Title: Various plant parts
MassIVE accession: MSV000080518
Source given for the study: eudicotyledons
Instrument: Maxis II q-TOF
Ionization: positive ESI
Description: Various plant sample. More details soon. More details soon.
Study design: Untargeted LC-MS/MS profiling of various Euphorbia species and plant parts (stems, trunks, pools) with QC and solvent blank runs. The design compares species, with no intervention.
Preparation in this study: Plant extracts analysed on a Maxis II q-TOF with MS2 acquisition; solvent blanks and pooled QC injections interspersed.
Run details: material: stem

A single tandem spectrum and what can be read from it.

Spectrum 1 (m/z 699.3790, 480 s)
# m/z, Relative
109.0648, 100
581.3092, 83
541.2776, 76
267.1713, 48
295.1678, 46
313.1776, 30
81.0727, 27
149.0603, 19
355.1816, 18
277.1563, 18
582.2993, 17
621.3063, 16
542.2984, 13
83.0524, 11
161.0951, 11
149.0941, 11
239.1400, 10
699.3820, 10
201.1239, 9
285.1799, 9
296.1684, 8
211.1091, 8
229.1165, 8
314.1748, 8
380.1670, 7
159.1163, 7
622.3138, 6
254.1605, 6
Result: Best ion formula, uncertain: C38H55N2O10+. This ion alone may not settle the call. Estimated probability 0.64.
Annotated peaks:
  109.0648 C7H9O+
  149.0603 C9H9O2+
  149.0941 C10H13O+
  159.1163 C12H15+
  161.0951 C11H13O+
  201.1239 C9H17N2O3+
  229.1165 C10H17N2O4+
  254.1605 C10H24NO6+
  285.1799 C14H25N2O4+
  314.1748 C19H24NO3+
  542.2984 C27H44NO10+
  582.2993 C33H44NO8+
  621.3063 C36H45O9+ loss of C2H10N2O
  699.3820 C38H55N2O10+ precursor
